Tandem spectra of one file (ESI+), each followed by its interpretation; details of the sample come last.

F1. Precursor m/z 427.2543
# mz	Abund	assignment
217.119	1000	C9H17N2O4+
314.170	553	C14H24N3O5+
183.149	241	C10H19N2O+
211.145	151
315.177	145	C14H25N3O5+•
195.113	134
199.109	118
118.066	114	C8H8N+
218.118	100
296.164	100	C19H22NO2+
Which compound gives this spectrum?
Ion formula probably C20H35N4O6+. Estimated probability 0.78. Elutes at 99 s.
Candidates for C20H34N4O6 [M+H]+, with the chance of each: 0.06 CC(C)CC(N)C(=O)N1CCCC1C(=O)N1CCCC1C(=O)NC(C(=O)O)C(C)O (in silico); 0.05 CCC(C)C(N)C(=O)N1CCCC1C(=O)N1CCCC1C(=O)NC(C(=O)O)C(C)O (in silico); 0.89 not listed

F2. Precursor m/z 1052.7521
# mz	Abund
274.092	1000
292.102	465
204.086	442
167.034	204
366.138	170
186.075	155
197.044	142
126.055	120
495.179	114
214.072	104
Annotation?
Low-mass fragments fit 126.055 C6H8NO2+. Formula: undetermined. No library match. Elutes at 100 s.

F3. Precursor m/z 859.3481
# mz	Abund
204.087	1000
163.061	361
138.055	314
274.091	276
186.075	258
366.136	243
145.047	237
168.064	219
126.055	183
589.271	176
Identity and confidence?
Low-mass fragments fit 126.055 C6H8NO2+. Formula: undetermined. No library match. Elutes at 101 s.

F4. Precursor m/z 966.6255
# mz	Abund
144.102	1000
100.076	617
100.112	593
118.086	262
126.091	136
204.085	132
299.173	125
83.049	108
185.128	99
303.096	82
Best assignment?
Low-mass fragments fit 144.102 C7H14NO2+, 126.091 C7H12NO+, 118.086 C5H12NO2+, 100.112 C6H14N+, 100.076 C5H10NO+, 83.049 C5H7O+. Formula: undetermined. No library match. Elutes at 102 s.

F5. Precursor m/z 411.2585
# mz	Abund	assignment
136.062	1000	C7H8N2O+•
162.040	593
213.123	276	C10H17N2O3+
281.098	211
137.065	72
171.151	60
116.070	54	C5H10NO2+
120.062	52
265.118	37
199.110	36
What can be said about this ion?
Tentatively CC(C)C(N)C(=O)NC(C(=O)N1CCCC1C(=O)N1CCCC1C(=O)O)C(C)C or a related isomer (C20H34N4O5, [M+H]+). Likely class: Polypeptides. Estimated probability 0.61. Elutes at 103 s.
Candidates for C20H34N4O5 [M+H]+, with the chance of each: 0.61 CC(C)C(N)C(=O)NC(C(=O)N1CCCC1C(=O)N1CCCC1C(=O)O)C(C)C; 0.39 not listed

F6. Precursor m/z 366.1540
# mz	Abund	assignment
190.122	1000	C12H16NO+
148.076	124
191.125	118
174.092	78
106.065	55	C7H8N+
175.098	49
160.076	40
134.060	35
160.042	35
161.083	34
Best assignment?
C18H24NO7+; most likely C18H23NO7 as [M+H]+. No structure assigned. Estimated probability 0.70. Elutes at 103 s.
Candidates for C18H23NO7 [M+H]+, with the chance of each: 0.11 CC(C)CC1=CC2C(OC(=O)C3OC(O)(CO)C(O)C3O)=CN=C2C=C1; 0.89 not listed

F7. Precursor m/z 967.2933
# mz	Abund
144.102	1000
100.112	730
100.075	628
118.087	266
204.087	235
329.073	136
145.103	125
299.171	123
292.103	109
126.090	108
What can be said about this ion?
Low-mass fragments fit 144.102 C7H14NO2+, 100.112 C6H14N+, 100.075 C5H10NO+. Formula: undetermined. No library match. Elutes at 104 s.

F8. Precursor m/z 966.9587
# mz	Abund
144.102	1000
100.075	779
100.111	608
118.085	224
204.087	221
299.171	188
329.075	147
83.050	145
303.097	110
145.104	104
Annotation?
Low-mass fragments fit 144.102 C7H14NO2+, 100.111 C6H14N+, 100.075 C5H10NO+. Formula: undetermined. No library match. Elutes at 105 s.

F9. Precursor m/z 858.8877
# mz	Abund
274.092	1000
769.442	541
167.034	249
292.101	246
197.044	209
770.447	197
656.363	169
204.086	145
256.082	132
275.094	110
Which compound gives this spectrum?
Formula: undetermined. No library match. Elutes at 105 s.

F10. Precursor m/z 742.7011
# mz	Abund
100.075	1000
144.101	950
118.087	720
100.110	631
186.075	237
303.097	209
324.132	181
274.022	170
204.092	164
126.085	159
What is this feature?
Low-mass fragments fit 144.101 C7H14NO2+, 118.087 C5H12NO2+, 100.075 C5H10NO+. Formula: undetermined. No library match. Elutes at 106 s.

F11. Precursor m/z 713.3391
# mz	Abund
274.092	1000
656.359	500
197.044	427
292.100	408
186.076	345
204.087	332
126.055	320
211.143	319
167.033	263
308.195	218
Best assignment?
Low-mass fragments fit 126.055 C6H8NO2+. Formula: undetermined. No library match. Elutes at 106 s.

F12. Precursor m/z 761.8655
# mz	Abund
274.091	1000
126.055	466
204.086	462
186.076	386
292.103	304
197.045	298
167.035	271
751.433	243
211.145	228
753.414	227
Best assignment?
Low-mass fragments fit 126.055 C6H8NO2+. Formula: undetermined. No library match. Elutes at 108 s.

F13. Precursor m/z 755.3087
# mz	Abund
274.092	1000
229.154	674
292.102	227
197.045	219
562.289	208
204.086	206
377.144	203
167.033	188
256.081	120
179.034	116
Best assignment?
Formula: undetermined. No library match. Elutes at 110 s.

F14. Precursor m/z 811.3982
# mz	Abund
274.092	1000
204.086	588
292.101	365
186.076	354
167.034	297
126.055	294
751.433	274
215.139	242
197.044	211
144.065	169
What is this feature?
Low-mass fragments fit 144.065 C6H10NO3+, 126.055 C6H8NO2+. Formula: undetermined. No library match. Elutes at 111 s.

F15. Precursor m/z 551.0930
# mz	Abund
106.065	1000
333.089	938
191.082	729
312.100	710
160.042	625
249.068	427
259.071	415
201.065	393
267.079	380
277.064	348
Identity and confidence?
Low-mass fragments fit 106.065 C7H8N+. Formula: undetermined. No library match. Elutes at 112 s.

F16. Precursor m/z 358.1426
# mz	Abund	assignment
167.080	1000	C8H11N2O2+
116.071	729	C5H10NO2+
263.134	366
120.081	306	C8H10N+
229.157	279	C14H19N3+•
217.133	271	C13H17N2O+
155.116	180
118.062	150
141.100	150
187.119	150
Which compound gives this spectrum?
Ion formula probably C15H24N3O5S+. A better scan would help confirm this. Estimated probability 0.78. Elutes at 113 s.
Candidates for C15H23N3O5S [M+H]+, with the chance of each: 0.08 CSCCC(NC(=O)C1CCC(=O)N1)C(=O)N1CCCC1C(=O)O (in silico); 0.04 Mullinamide B, CSCCC1NC(=O)C2CCCN2C(=O)C(CCC(=O)O)NC1=O; 0.88 not listed

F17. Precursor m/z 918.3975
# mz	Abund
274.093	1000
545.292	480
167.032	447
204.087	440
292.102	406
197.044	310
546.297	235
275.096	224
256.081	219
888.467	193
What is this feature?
Formula: undetermined. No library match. Elutes at 114 s.

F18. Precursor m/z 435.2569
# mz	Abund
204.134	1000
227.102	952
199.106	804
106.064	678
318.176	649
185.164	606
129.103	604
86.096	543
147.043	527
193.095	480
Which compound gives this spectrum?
Low-mass fragments fit 106.064 C7H8N+, 86.096 C5H12N+. Often a marker: 86.096 (leucine or isoleucine immonium); isomers are possible. Formula: undetermined. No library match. Elutes at 115 s.

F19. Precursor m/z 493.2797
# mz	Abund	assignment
493.278	1000	precursor
265.085	832	C17H13O3+
155.117	386	C8H15N2O+
229.201	284	C11H25N4O+
251.070	279	C16H11O3+
119.050	267	C8H7O+
464.250	204
266.089	176
120.081	120	C8H10N+
476.253	118	C28H34N3O4+
Best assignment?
Tentatively O=C1C2c3cc(ccc3OC2c2ccc(O)cc2)C2CC(O)=NCCCN1CCCCNCCCN2 or a related isomer (C28H36N4O4, [M+H]+). Estimated probability 0.51. Elutes at 115 s.
Candidates for C28H36N4O4 [M+H]+, with the chance of each: 0.35 O=C1C2c3cc(ccc3OC2c2ccc(O)cc2)C2CC(O)=NCCCN1CCCCNCCCN2; 0.12 O=C1CC2NCCCNCCCCN(CCCN1)C(=O)C=Cc1ccc(O)c(c1)Oc1ccc2cc1; 0.11 O=C1CC2NCCCNCCCCN(CCCN1)C(=O)C1c3c(cccc32)OC1c1ccc(O)cc1; 0.06 O=C1CC2NCCCCNCCCN(CCCN1)C(=O)C1c3cc2ccc3OC1c1ccc(O)cc1; 0.36 not listed

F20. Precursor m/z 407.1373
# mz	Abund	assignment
106.065	1000	C7H8N+
163.086	306	C9H11N2O+
160.043	202
159.091	187	C10H11N2+
192.047	161	C10H10NOS+
167.105	157	C8H13N3O+•
120.079	156
174.055	121	C10H8NO2+
158.082	112
128.053	105	C6H10NS+
What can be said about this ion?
Ion formula probably C18H23N4O5S+. Estimated probability 0.59. Elutes at 115 s.
Candidates for C18H22N4O5S [M+H]+, with the chance of each: 0.15 CNC(=O)NC(C(=O)NC1C(=O)N2C1SC(C)(C)C2C(=O)O)c1ccccc1; 0.03 CC1(C)SC2C(NC(=O)C(NC(=O)CN)c3ccccc3)C(=O)N2C1C(=O)O; 0.82 not listed

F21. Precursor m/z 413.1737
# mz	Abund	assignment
250.143	1000	C14H20NO3+
232.133	687	C14H18NO2+
204.138	505	C13H18NO+
202.122	483	C13H16NO+
162.091	420	C10H12NO+
174.092	286
190.122	242	C12H16NO+
134.060	189	C8H8NO+
188.107	185	C12H14NO+
251.145	168
Identity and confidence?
Ion formula probably C19H29N2O6S+. A better scan would help confirm this. Estimated probability 0.78. Elutes at 116 s.

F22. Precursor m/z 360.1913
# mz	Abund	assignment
120.080	1000	C8H10N+
213.122	894	C10H17N2O3+
217.133	700	C13H17N2O+
116.070	510	C5H10NO2+
263.140	235	C17H17N3+•
114.033	227
146.063	225
121.083	215
271.108	207	C15H15N2O3+
103.057	197
Best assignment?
C19H26N3O4+; most likely C19H25N3O4 as [M+H]+. No structure assigned. Estimated probability 0.77. Elutes at 117 s.
Candidates for C19H25N3O4 [M+H]+, with the chance of each: 0.34 Phe-Pro-Pro, NC(Cc1ccccc1)C(=O)N1CCCC1C(=O)N1CCCC1C(=O)O; 0.18 Pro-Phe-Pro, O=C(NC(Cc1ccccc1)C(=O)N1CCCC1C(=O)O)C1CCCN1; 0.48 not listed

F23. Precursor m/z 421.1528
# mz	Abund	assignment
106.065	1000	C7H8N+
177.102	251	C10H13N2O+
192.048	196	C10H10NOS+
160.043	145	C6H10NO2S+
174.054	141	C10H8NO2+
107.068	73
350.117	66
164.054	60
132.081	45	C9H10N+
146.060	40
Annotation?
Tentatively CC(N)C(=O)NC(C(=O)NC1C(=O)N2C1SC(C)(C)C2C(=O)O)c1ccccc1 or a related isomer (C19H24N4O5S, [M+H]+). Likely class: Peptidomimetics. Estimated probability 0.60. Elutes at 118 s.
Candidates for C19H24N4O5S [M+H]+, with the chance of each: 0.60 CC(N)C(=O)NC(C(=O)NC1C(=O)N2C1SC(C)(C)C2C(=O)O)c1ccccc1; 0.40 not listed

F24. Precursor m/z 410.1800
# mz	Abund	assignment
201.114	1000	C13H15NO+•
216.138	747	C14H18NO+
202.117	126
217.141	104
188.108	92
234.148	67	C14H20NO2+
173.084	66
186.091	57	C12H12NO+
172.076	45
120.081	44	C8H10N+
Annotation?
Ion formula probably C20H28NO8+. A better scan would help confirm this. Estimated probability 0.71. Elutes at 120 s.

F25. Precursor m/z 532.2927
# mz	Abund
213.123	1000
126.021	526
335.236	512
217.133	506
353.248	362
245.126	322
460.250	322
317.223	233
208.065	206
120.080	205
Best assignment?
C26H46NO8S+; most likely C26H45NO8S as [M+H]+. No structure assigned. Elutes at 121 s.

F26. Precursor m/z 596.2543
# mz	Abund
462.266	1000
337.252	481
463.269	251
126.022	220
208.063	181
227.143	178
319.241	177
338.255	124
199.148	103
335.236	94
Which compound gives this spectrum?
Ion formula C26H46NO10S2+; adduct and structure open. Elutes at 122 s.

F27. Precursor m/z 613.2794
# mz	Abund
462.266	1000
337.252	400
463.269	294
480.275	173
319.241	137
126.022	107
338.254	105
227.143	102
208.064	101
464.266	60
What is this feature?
Ion formula C26H49N2O10S2+; adduct and structure open. Elutes at 123 s.

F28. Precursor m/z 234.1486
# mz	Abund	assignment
201.113	1000
173.082	409	C11H11NO+•
172.075	383	C11H10NO+
162.091	368	C10H12NO+
186.091	364	C12H12NO+
189.110	344
148.076	334	C9H10NO+
188.107	326	C12H14NO+
216.138	312	C14H18NO+
204.103	298
What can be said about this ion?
Ion formula C14H20NO2+; adduct and structure open. Estimated probability 0.96. Elutes at 126 s.
Candidates for C14H19NO2 [M+H]+, with the chance of each: 0.05 6,8-dimethoxy-2,2,4-trimethyl-1H-quinoline, COc1cc(OC)c2c(c1)C(C)=CC(C)(C)N2; 0.05 5-ethyl-7-(1-hydroxypropyl)-3-methyl-1,3-dihydroindol-2-one, CCc1cc(C(O)CC)c2c(c1)C(C)C(=O)N2; 0.04 1-Methyl-6,7-diethoxy-3,4-dihydroisoquinoline, CCOc1cc2c(cc1OCC)C(C)=NCC2; 0.86 not listed

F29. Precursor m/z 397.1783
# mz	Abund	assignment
234.148	1000	C14H20NO2+
192.138	236	C12H18NO+
216.138	208	C14H18NO+
176.106	177	C11H14NO+
148.075	132	C9H10NO+
227.118	106	C14H15N2O+
235.152	101
163.096	73	C7H15O4+
192.102	68
201.114	59
Best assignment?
Ion formula probably C19H29N2O5S+. Estimated probability 0.56. Elutes at 128 s.

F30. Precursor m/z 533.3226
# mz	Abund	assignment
126.021	1000	C2H8NO3S+
335.235	549	C16H35N2O3S+
208.064	516	C7H14NO4S+
478.259	508
462.263	497
337.252	395
480.273	372
460.250	349
355.260	308
353.246	269
Which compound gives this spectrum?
Tentatively taurohyocholic acid, CC(CCC(=O)NCCS(=O)(=O)O)C1CCC2C3C(O)C(O)C4CC(O)CCC4(C)C3CCC12C or a related isomer (C26H45NO7S, [M+NH4]+). A better scan would help confirm this. Estimated probability 0.57. Elutes at 129 s.
Candidates for C26H45NO7S [M+NH4]+, with the chance of each: 0.23 taurohyocholic acid, CC(CCC(=O)NCCS(=O)(=O)O)C1CCC2C3C(O)C(O)C4CC(O)CCC4(C)C3CCC12C; 0.08 CC(CCC(=O)NCCS(=O)(=O)O)C1CCC2C3(O)CCC4CC(O)CCC4(C)C3CC(O)C12C; 0.04 CC(CCC(=O)NCCS(=O)(=O)O)C1CCC2(O)C3C(O)CC4CC(O)CCC4(C)C3CCC12C; 0.03 CC(CCC(=O)NCCS(=O)(=O)O)C1CCC2C3C(O)CC4CC(O)CCC4(C)C3(O)CCC12C; 0.62 not listed

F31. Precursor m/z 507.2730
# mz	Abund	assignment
331.189	1000	C20H27O4+
382.258	497	C21H36NO5+
507.270	378	precursor
203.142	325	C14H19O+
221.152	296
126.020	270
203.104	225
285.179	177	C14H25N2O4+
332.190	172
137.093	156
Identity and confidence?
Ion formula probably C23H43N2O8S+. Estimated probability 0.58. Elutes at 129 s.
Candidates for C23H42N2O8S [M+H]+, with the chance of each: 0.16 C[N+](C)(C)CC(CC(=O)[O-])OC(=O)CCCCCCCC=CCCCC(=O)NCCS(=O)(=O)O (in silico); 0.84 not listed

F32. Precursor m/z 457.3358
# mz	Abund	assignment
165.090	1000
199.181	828	C11H23N2O+
185.164	601	C10H21N2O+
86.096	438	C5H12N+
213.161	434
116.070	353	C5H10NO2+
227.177	228
245.185	168	C12H25N2O3+
166.092	147
231.169	132	C11H23N2O3+
What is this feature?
C23H45N4O5+; most likely C23H44N4O5 as [M+H]+. No structure assigned. Estimated probability 0.75. Elutes at 130 s.

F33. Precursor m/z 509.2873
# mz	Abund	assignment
384.275	1000
509.287	954	precursor
126.021	848	C2H8NO3S+
259.188	348
195.175	315
177.162	250
333.210	229	C17H33O4S+
299.233	223	C16H31N2O3+
85.027	222	C4H5O2+
147.117	197	C11H15+
What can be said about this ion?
C23H45N2O8S+; most likely C23H44N2O8S as [M+H]+. No structure assigned. A better scan would help confirm this. Estimated probability 0.87. Elutes at 131 s.
Candidates for C23H44N2O8S [M+H]+, with the chance of each: 0.18 C[N+](C)(C)CC(CC(=O)[O-])OC(=O)CCCCCCCCCCCCC(=O)NCCS(=O)(=O)O (in silico); 0.82 not listed

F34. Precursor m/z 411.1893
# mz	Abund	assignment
177.054	1000	C10H9O3+
147.044	557	C9H7O2+
145.029	472	C9H5O2+
218.118	331	C13H16NO2+
234.147	306
235.148	145
178.055	132
219.121	82
190.087	78
114.037	71
Annotation?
C23H27N2O5+; most likely C23H26N2O5 as [M+H]+. No structure assigned. Estimated probability 0.80. Elutes at 131 s.
Candidates for C23H26N2O5 [M+H]+, with the chance of each: 0.51 COc1cc(C=CC(=O)NCCCCNC(=O)C=Cc2ccc(O)cc2)ccc1O; 0.03 Coumaroyl feruloylputrescine, COc1cc(C=CC(=O)N(CCCCN)C(=O)C=Cc2ccc(O)cc2)ccc1O; 0.46 not listed

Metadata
Species: Mus musculus
Acquired on: impact
Material: feces
Genotype: ApoE knockout
Project: ApoE-Knockout Mice Hypoxia Antibiotics
MassIVE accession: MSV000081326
